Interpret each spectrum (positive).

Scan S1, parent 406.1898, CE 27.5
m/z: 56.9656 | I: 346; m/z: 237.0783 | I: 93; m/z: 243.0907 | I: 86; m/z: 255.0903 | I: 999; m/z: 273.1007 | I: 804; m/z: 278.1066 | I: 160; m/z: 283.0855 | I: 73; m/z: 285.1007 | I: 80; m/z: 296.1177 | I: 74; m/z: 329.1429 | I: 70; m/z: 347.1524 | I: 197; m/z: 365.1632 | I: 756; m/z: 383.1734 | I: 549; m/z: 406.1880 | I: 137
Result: Reads as metal adduct ion.

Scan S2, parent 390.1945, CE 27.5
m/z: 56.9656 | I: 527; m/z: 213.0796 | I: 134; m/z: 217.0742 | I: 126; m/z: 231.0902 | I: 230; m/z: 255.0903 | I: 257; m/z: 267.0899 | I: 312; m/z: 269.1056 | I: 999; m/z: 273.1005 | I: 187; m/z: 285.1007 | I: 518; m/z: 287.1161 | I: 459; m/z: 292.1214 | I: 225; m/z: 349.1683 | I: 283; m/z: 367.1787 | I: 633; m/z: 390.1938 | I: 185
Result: Reads as metal adduct ion.

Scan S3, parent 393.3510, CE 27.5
m/z: 81.0705 | I: 215 [C6H9+]; m/z: 95.0859 | I: 307 [C7H11+]; m/z: 107.0857 | I: 134 [C8H11+]; m/z: 109.1014 | I: 134 [C8H13+]; m/z: 119.0858 | I: 113 [C9H11+]; m/z: 137.1322 | I: 120 [C10H17+]; m/z: 149.1323 | I: 227 [C11H17+]; m/z: 163.1479 | I: 142 [C12H19+]; m/z: 177.1637 | I: 137 [C13H21+]; m/z: 213.1636 | I: 226 [C16H21+]; m/z: 215.1793 | I: 166 [C16H23+]; m/z: 241.1947 | I: 121 [C18H25+]; m/z: 255.2107 | I: 171 [C19H27+]; m/z: 393.3511 | I: 999 [C29H45+ precursor]
Result: Ion formula probably C29H45+.

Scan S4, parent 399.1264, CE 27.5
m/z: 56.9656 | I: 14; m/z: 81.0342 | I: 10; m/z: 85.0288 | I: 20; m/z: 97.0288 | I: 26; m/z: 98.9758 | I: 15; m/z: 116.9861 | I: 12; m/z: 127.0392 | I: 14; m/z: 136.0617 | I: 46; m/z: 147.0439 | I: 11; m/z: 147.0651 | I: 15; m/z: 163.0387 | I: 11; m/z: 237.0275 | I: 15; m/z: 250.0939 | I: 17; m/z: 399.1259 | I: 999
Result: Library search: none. Formula: undetermined. By mass alone: 147.0651 C6H11O4+, 136.0617 C5H6N5+, 127.0392 C6H7O3+, 97.0288 C5H5O2+, 85.0288 C4H5O2+. Often a marker: 136.0617 (protonated adenine); isomers are possible.

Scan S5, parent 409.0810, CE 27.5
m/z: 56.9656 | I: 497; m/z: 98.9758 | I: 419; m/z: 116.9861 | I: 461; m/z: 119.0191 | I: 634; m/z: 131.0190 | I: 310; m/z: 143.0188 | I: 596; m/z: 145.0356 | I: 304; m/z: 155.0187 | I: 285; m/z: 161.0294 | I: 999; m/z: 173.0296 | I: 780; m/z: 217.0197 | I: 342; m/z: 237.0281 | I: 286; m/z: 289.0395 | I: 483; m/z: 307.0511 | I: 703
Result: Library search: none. Formula candidates: C16H17N4O7S+ 0.24.

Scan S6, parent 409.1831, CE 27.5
m/z: 211.1689 | I: 7 [C13H23O2+]; m/z: 212.1720 | I: 13; m/z: 247.1309 | I: 26 [C13H20NaO3+]; m/z: 409.1828 | I: 999 [C19H30NaO8+ precursor]
Result: Ion formula probably C19H30NaO8+.

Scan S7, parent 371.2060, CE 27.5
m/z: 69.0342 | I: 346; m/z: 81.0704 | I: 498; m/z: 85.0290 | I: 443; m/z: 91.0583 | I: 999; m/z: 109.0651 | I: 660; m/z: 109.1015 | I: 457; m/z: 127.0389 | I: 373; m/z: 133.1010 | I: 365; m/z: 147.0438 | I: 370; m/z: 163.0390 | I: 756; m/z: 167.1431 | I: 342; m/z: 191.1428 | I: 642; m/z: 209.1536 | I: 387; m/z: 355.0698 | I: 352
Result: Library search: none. Formula: undetermined. Precursor loses C6H10O5 to 209.1536, C6H12O6 to 191.1428. By mass alone: 167.1431 C11H19O+, 133.1010 C10H13+, 127.0389 C6H7O3+, 109.1015 C8H13+, 109.0651 C7H9O+, 85.0290 C4H5O2+, 81.0704 C6H9+.

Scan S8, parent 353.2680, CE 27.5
m/z: 67.0550 | I: 855 [C5H7+]; m/z: 79.0548 | I: 317 [C6H7+]; m/z: 81.0704 | I: 938 [C6H9+]; m/z: 93.0703 | I: 443 [C7H9+]; m/z: 95.0860 | I: 680 [C7H11+]; m/z: 107.0858 | I: 335 [C8H11+]; m/z: 109.1014 | I: 363 [C8H13+]; m/z: 121.1014 | I: 295 [C9H13+]; m/z: 123.1171 | I: 264 [C9H15+]; m/z: 135.1166 | I: 271 [C10H15+]; m/z: 149.1325 | I: 202 [C11H17+]; m/z: 243.2105 | I: 318 [C18H27+]; m/z: 261.2208 | I: 999 [C18H29O+]; m/z: 353.2679 | I: 394 [C21H37O4+ precursor]
Result: A weak lead: MG 18:3, C21H36O4, [M+H]+.

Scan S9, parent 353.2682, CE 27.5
m/z: 67.0550 | I: 842 [C5H7+]; m/z: 79.0549 | I: 564 [C6H7+]; m/z: 81.0705 | I: 999 [C6H9+]; m/z: 91.0548 | I: 249 [C7H7+]; m/z: 93.0704 | I: 663 [C7H9+]; m/z: 95.0860 | I: 787 [C7H11+]; m/z: 107.0859 | I: 441 [C8H11+]; m/z: 109.1015 | I: 309 [C8H13+]; m/z: 121.1014 | I: 328 [C9H13+]; m/z: 131.0856 | I: 238 [C10H11+]; m/z: 135.1169 | I: 255 [C10H15+]; m/z: 149.1325 | I: 226 [C11H17+]; m/z: 243.2108 | I: 379 [C18H27+]; m/z: 261.2214 | I: 945 [C18H29O+]
Result: A weak lead: MG 18:3, C21H36O4, [M+H]+.

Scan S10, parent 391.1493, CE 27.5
m/z: 149.0231 | I: 204 [C8H5O3+]; m/z: 225.1016 | I: 245 [C14H13N2O+]; m/z: 239.1176 | I: 179 [C15H15N2O+]; m/z: 245.1283 | I: 238 [C14H17N2O2+]; m/z: 253.0968 | I: 121 [C15H13N2O2+]; m/z: 267.1124 | I: 250 [C16H15N2O2+]; m/z: 285.1229 | I: 116 [C16H17N2O3+]; m/z: 295.1069 | I: 206 [C17H15N2O3+]; m/z: 313.1176 | I: 999 [C17H17N2O4+]; m/z: 331.1278 | I: 300; m/z: 341.1131 | I: 120 [C18H17N2O5+]; m/z: 359.1230 | I: 391 [C18H19N2O6+]; m/z: 373.1389 | I: 423 [C19H21N2O6+]; m/z: 391.1492 | I: 418 [C19H23N2O7+ precursor]
Result: C19H23N2O7+; most likely C19H22N2O7 as [M+H]+. No structure assigned.
Possible structures for C19H22N2O7 [M+H]+ (probability): Cc1c(C=O)[nH]c(Cc2[nH]c(C(=O)O)c(C)c2CCC(=O)O)c1CCC(=O)O (16%); other (84%)

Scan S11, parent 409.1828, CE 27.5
m/z: 93.0701 | I: 9 [C7H9+]; m/z: 95.0859 | I: 7 [C7H11+]; m/z: 98.9758 | I: 12; m/z: 99.0809 | I: 42 [C6H11O+]; m/z: 107.0858 | I: 9 [C8H11+]; m/z: 109.1012 | I: 7 [C8H13+]; m/z: 119.0853 | I: 7 [C9H11+]; m/z: 133.1013 | I: 15 [C10H13+]; m/z: 135.1166 | I: 8 [C10H15+]; m/z: 193.1583 | I: 18 [C13H21O+]; m/z: 194.1618 | I: 12; m/z: 247.1310 | I: 10 [C13H20NaO3+]; m/z: 285.0940 | I: 14 [C11H18NaO7+]; m/z: 409.1828 | I: 999 [C19H30NaO8+ precursor]
Result: Ion formula probably C19H30NaO8+.

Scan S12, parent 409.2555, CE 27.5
m/z: 67.0550 | I: 44 [C5H7+]; m/z: 79.0549 | I: 42 [C6H7+]; m/z: 81.0705 | I: 92 [C6H9+]; m/z: 91.0547 | I: 32 [C7H7+]; m/z: 93.0703 | I: 34 [C7H9+]; m/z: 95.0859 | I: 33 [C7H11+]; m/z: 105.0702 | I: 36 [C8H9+]; m/z: 107.0857 | I: 25 [C8H11+]; m/z: 109.0652 | I: 29 [C7H9O+]; m/z: 119.0858 | I: 32 [C9H11+]; m/z: 133.1013 | I: 23 [C10H13+]; m/z: 147.1169 | I: 27 [C11H15+]; m/z: 275.2003 | I: 68 [C18H27O2+]; m/z: 409.2561 | I: 999 [C21H38NaO6+ precursor]
Result: Ion formula probably C21H38NaO6+.

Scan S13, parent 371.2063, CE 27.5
m/z: 69.0342 | I: 555 [C4H5O+]; m/z: 91.0546 | I: 698 [C7H7+]; m/z: 107.0858 | I: 179 [C8H11+]; m/z: 137.0595 | I: 217 [C8H9O2+]; m/z: 167.0703 | I: 235 [C9H11O3+]; m/z: 173.1326 | I: 219 [C13H17+]; m/z: 191.1428 | I: 832 [C13H19O+]; m/z: 209.1534 | I: 767 [C13H21O2+]; m/z: 249.0915 | I: 217; m/z: 261.0910 | I: 194; m/z: 277.0857 | I: 333; m/z: 293.1167 | I: 190; m/z: 339.1225 | I: 999; m/z: 353.1380 | I: 194
Result: C19H31O7+; most likely C19H30O7 as [M+H]+. No structure assigned.

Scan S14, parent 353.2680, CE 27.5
m/z: 55.0550 | I: 227 [C4H7+]; m/z: 67.0549 | I: 868 [C5H7+]; m/z: 69.0706 | I: 230 [C5H9+]; m/z: 79.0548 | I: 394 [C6H7+]; m/z: 81.0705 | I: 999 [C6H9+]; m/z: 83.0860 | I: 178 [C6H11+]; m/z: 91.0547 | I: 310 [C7H7+]; m/z: 93.0704 | I: 415 [C7H9+]; m/z: 95.0860 | I: 746 [C7H11+]; m/z: 105.0701 | I: 224 [C8H9+]; m/z: 107.0857 | I: 268 [C8H11+]; m/z: 109.1014 | I: 269 [C8H13+]; m/z: 121.1013 | I: 248 [C9H13+]; m/z: 353.2703 | I: 707 [C21H37O4+ precursor]
Result: A weak lead: MG 18:3, C21H36O4, [M+H]+.

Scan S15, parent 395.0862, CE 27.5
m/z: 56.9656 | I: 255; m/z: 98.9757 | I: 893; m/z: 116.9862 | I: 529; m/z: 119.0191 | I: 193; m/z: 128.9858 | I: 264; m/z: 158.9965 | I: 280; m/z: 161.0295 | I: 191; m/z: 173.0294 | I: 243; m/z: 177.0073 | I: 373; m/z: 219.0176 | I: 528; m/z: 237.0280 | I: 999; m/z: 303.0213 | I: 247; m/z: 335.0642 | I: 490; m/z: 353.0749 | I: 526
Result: Probably not a sample metabolite as such: calcium adduct ion, CaC13H23O11+.

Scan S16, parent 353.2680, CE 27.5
m/z: 55.0550 | I: 227 [C4H7+]; m/z: 67.0549 | I: 868 [C5H7+]; m/z: 69.0706 | I: 230 [C5H9+]; m/z: 79.0548 | I: 394 [C6H7+]; m/z: 81.0705 | I: 999 [C6H9+]; m/z: 83.0860 | I: 178 [C6H11+]; m/z: 91.0547 | I: 310 [C7H7+]; m/z: 93.0704 | I: 415 [C7H9+]; m/z: 95.0860 | I: 746 [C7H11+]; m/z: 105.0701 | I: 224 [C8H9+]; m/z: 107.0857 | I: 268 [C8H11+]; m/z: 109.1014 | I: 269 [C8H13+]; m/z: 121.1013 | I: 248 [C9H13+]; m/z: 353.2703 | I: 707 [C21H37O4+ precursor]
Result: A weak lead: MG 18:3, C21H36O4, [M+H]+.

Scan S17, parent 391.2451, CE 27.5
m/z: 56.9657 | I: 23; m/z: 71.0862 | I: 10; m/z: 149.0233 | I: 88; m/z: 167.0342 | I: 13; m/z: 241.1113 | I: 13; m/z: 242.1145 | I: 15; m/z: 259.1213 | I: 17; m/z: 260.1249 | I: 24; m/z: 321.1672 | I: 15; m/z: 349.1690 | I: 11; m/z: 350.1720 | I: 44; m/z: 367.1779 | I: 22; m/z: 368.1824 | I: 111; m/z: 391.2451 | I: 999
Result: C21H36NaO5+; most likely C21H36O5 as [M+Na]+. No structure assigned.

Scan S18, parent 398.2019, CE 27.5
m/z: 57.0343 | I: 252 [C3H5O+]; m/z: 69.0342 | I: 841 [C4H5O+]; m/z: 69.0706 | I: 382 [C5H9+]; m/z: 85.0290 | I: 967 [C4H5O2+]; m/z: 87.0446 | I: 490 [C4H7O2+]; m/z: 91.0547 | I: 195 [C7H7+]; m/z: 97.0288 | I: 681 [C5H5O2+]; m/z: 111.0808 | I: 170 [C7H11O+]; m/z: 115.0393 | I: 832 [C5H7O3+]; m/z: 127.0388 | I: 202 [C6H7O3+]; m/z: 133.0496 | I: 999 [C5H9O4+]; m/z: 145.0496 | I: 388 [C6H9O4+]; m/z: 147.0439 | I: 234 [C9H7O2+]; m/z: 163.0606 | I: 151 [C6H11O5+]
Result: Tentatively 3-Methyl-3-butenyl apiosyl-(1->6)-glucoside, C=C(C)CCOC1OC(COC2OCC(O)(CO)C2O)C(O)C(O)C1O or a related isomer (C16H28O10, [M+NH4]+).
Possible structures for C16H28O10 [M+NH4]+ (probability): 3-Methyl-3-butenyl apiosyl-(1->6)-glucoside, C=C(C)CCOC1OC(COC2OCC(O)(CO)C2O)C(O)C(O)C1O (10%); other (90%)

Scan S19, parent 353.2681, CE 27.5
m/z: 67.0550 | I: 691 [C5H7+]; m/z: 79.0548 | I: 372 [C6H7+]; m/z: 81.0705 | I: 829 [C6H9+]; m/z: 91.0547 | I: 212 [C7H7+]; m/z: 93.0704 | I: 505 [C7H9+]; m/z: 95.0860 | I: 594 [C7H11+]; m/z: 107.0858 | I: 351 [C8H11+]; m/z: 109.1015 | I: 335 [C8H13+]; m/z: 121.1014 | I: 282 [C9H13+]; m/z: 135.1167 | I: 247 [C10H15+]; m/z: 149.1324 | I: 209 [C11H17+]; m/z: 243.2105 | I: 233 [C18H27+]; m/z: 261.2211 | I: 999 [C18H29O+]; m/z: 353.2681 | I: 373 [C21H37O4+ precursor]
Result: A weak lead: MG 18:3, C21H36O4, [M+H]+.

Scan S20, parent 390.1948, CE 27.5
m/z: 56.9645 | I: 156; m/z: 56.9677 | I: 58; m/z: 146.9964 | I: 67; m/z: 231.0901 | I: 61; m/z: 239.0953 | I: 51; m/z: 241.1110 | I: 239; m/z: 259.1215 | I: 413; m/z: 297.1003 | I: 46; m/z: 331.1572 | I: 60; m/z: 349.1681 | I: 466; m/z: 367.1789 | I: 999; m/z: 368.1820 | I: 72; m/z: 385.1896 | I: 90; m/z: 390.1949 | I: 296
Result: Reads as metal adduct ion.

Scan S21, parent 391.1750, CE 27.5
m/z: 91.0548 | I: 37; m/z: 137.0596 | I: 93 [C8H9O2+]; m/z: 149.0233 | I: 144 [C8H5O3+]; m/z: 151.0757 | I: 36; m/z: 167.0703 | I: 999 [C9H11O3+]; m/z: 181.0859 | I: 70 [C10H13O3+]; m/z: 193.0859 | I: 34; m/z: 209.0807 | I: 46 [C11H13O4+]; m/z: 211.0965 | I: 40 [C11H15O4+]; m/z: 345.0452 | I: 292; m/z: 346.0476 | I: 44; m/z: 363.0558 | I: 194; m/z: 368.0616 | I: 171; m/z: 386.0691 | I: 40
Result: Ion formula probably C21H27O7+.
Possible structures for C21H26O7 [M+H]+ (probability): COc1cc(C=CCO)ccc1OC(CO)Cc1cc(OC)c(O)c(OC)c1 (in silico) (9%); COc1cc(CCC2CC(O)CC(c3cc(O)c(O)c(OC)c3)O2)ccc1O (4%); other (87%)

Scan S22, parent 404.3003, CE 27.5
m/z: 55.0550 | I: 287 [C4H7+]; m/z: 67.0550 | I: 612 [C5H7+]; m/z: 79.0548 | I: 472 [C6H7+]; m/z: 81.0705 | I: 790 [C6H9+]; m/z: 91.0547 | I: 378 [C7H7+]; m/z: 93.0704 | I: 700 [C7H9+]; m/z: 95.0860 | I: 460 [C7H11+]; m/z: 105.0701 | I: 315 [C8H9+]; m/z: 107.0858 | I: 416 [C8H11+]; m/z: 119.0857 | I: 285 [C9H11+]; m/z: 145.1012 | I: 297 [C11H13+]; m/z: 159.1167 | I: 312 [C12H15+]; m/z: 269.1747 | I: 999; m/z: 351.2526 | I: 340 [C21H35O4+]
Result: C21H42NO6+; most likely C21H38O6 as [M+NH4]+. No structure assigned.

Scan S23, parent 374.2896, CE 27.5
m/z: 67.0550 | I: 719 [C5H7+]; m/z: 71.0498 | I: 999 [C4H7O+]; m/z: 79.0548 | I: 420 [C6H7+]; m/z: 81.0705 | I: 615 [C6H9+]; m/z: 93.0703 | I: 486 [C7H9+]; m/z: 95.0859 | I: 344 [C7H11+]; m/z: 107.0858 | I: 539 [C8H11+]; m/z: 109.1014 | I: 451 [C8H13+]; m/z: 159.1168 | I: 319 [C12H15+]; m/z: 173.1176 | I: 523 [C9H17O3+]; m/z: 177.1274 | I: 363 [C12H17O+]; m/z: 187.1327 | I: 422 [C10H19O3+]; m/z: 241.1796 | I: 759 [C14H25O3+]; m/z: 275.2003 | I: 392 [C18H27O2+]
Result: C20H40NO5+; most likely C20H36O5 as [M+NH4]+. No structure assigned.

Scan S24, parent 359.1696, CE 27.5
m/z: 61.0290 | I: 34; m/z: 69.0342 | I: 75 [C4H5O+]; m/z: 85.0290 | I: 269 [C4H5O2+]; m/z: 93.0703 | I: 52 [C7H9+]; m/z: 97.0288 | I: 63 [C5H5O2+]; m/z: 105.0703 | I: 48 [C8H9+]; m/z: 107.0859 | I: 188 [C8H11+]; m/z: 127.0389 | I: 55 [C6H7O3+]; m/z: 133.1011 | I: 193 [C10H13+]; m/z: 135.1169 | I: 200 [C10H15+]; m/z: 161.0958 | I: 99 [C11H13O+]; m/z: 179.1065 | I: 355 [C11H15O2+]; m/z: 197.1171 | I: 999 [C11H17O3+]; m/z: 208.0965 | I: 34
Result: Tentatively CC1(C)CC(OC2OC(CO)C(O)C(O)C2O)CC2(C)OC(=O)C=C12 or a related isomer (C17H26O8, [M+H]+).
Possible structures for C17H26O8 [M+H]+ (probability): CC1(C)CC(OC2OC(CO)C(O)C(O)C2O)CC2(C)OC(=O)C=C12 (60%); other (40%)

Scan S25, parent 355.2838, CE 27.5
m/z: 55.0550 | I: 322 [C4H7+]; m/z: 67.0550 | I: 872 [C5H7+]; m/z: 69.0706 | I: 476 [C5H9+]; m/z: 79.0548 | I: 311 [C6H7+]; m/z: 81.0705 | I: 999 [C6H9+]; m/z: 83.0862 | I: 368 [C6H11+]; m/z: 93.0704 | I: 349 [C7H9+]; m/z: 95.0860 | I: 955 [C7H11+]; m/z: 109.1014 | I: 489 [C8H13+]; m/z: 121.1013 | I: 314 [C9H13+]; m/z: 123.1169 | I: 255 [C9H15+]; m/z: 245.2265 | I: 604 [C18H29+]; m/z: 263.2369 | I: 751 [C18H31O+]; m/z: 337.2733 | I: 461 [C21H37O3+]
Result: C21H39O4+; most likely C21H38O4 as [M+H]+. No structure assigned.

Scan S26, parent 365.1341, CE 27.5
m/z: 176.0705 | I: 81 [C10H10NO2+]; m/z: 203.0813 | I: 176 [C11H11N2O2+]; m/z: 217.0975 | I: 132 [C12H13N2O2+]; m/z: 227.0817 | I: 112 [C13H11N2O2+]; m/z: 241.0971 | I: 79 [C14H13N2O2+]; m/z: 245.0921 | I: 445 [C13H13N2O3+]; m/z: 259.1080 | I: 96 [C14H15N2O3+]; m/z: 263.1025 | I: 257 [C13H15N2O4+]; m/z: 287.1023 | I: 205 [C15H15N2O4+]; m/z: 291.0969 | I: 62 [C14H15N2O5+]; m/z: 305.1128 | I: 749 [C15H17N2O5+]; m/z: 323.1233 | I: 215 [C15H19N2O6+]; m/z: 333.1079 | I: 123 [C16H17N2O6+]; m/z: 365.1337 | I: 999 [C17H21N2O7+ precursor]
Result: C17H21N2O7+; most likely C17H20N2O7 as [M+H]+. No structure assigned.

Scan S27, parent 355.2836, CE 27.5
m/z: 55.0550 | I: 566 [C4H7+]; m/z: 57.0343 | I: 233 [C3H5O+]; m/z: 67.0549 | I: 679 [C5H7+]; m/z: 69.0706 | I: 744 [C5H9+]; m/z: 79.0548 | I: 209 [C6H7+]; m/z: 81.0705 | I: 888 [C6H9+]; m/z: 83.0861 | I: 480 [C6H11+]; m/z: 93.0703 | I: 274 [C7H9+]; m/z: 95.0859 | I: 743 [C7H11+]; m/z: 97.1015 | I: 309 [C7H13+]; m/z: 109.1014 | I: 346 [C8H13+]; m/z: 121.1013 | I: 208 [C9H13+]; m/z: 333.1729 | I: 326; m/z: 355.2845 | I: 999 [C21H39O4+ precursor]
Result: C21H39O4+; most likely C21H38O4 as [M+H]+. No structure assigned.

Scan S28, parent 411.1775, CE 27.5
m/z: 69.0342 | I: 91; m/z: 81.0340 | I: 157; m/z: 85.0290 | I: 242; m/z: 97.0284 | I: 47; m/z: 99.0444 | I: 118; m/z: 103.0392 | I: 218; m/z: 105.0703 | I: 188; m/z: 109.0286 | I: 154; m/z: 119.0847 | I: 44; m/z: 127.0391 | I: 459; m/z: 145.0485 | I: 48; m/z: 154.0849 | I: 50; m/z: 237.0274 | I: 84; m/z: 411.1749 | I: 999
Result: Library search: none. Formula: undetermined. By mass alone: 127.0391 C6H7O3+, 109.0286 C6H5O2+, 105.0703 C8H9+, 103.0392 C4H7O3+, 99.0444 C5H7O2+, 97.0284 C5H5O2+, 85.0290 C4H5O2+, 81.0340 C5H5O+.

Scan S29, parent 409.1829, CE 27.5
m/z: 69.9602 | I: 12; m/z: 107.0105 | I: 19 [C4H4NaO2+]; m/z: 119.0854 | I: 5 [C9H11+]; m/z: 203.0521 | I: 16 [C6H12NaO6+]; m/z: 245.0437 | I: 5; m/z: 247.1301 | I: 18 [C13H20NaO3+]; m/z: 257.0451 | I: 22; m/z: 409.1827 | I: 999 [C19H30NaO8+ precursor]
Result: Ion formula probably C19H30NaO8+.
Possible structures for C19H30O8 [M+Na]+ (probability): CC(=O)C=CC12OC1(C)CC(OC1OC(CO)C(O)C(O)C1O)CC2(C)C (22%); CC(=O)C=CC12OC(CC1(C)C)CC2(C)OC1OC(CO)C(O)C(O)C1O (9%); Citroside A, CC(=O)C=C=C1C(C)(C)CC(O)CC1(C)OC1OC(CO)C(O)C(O)C1O (7%); other (62%)
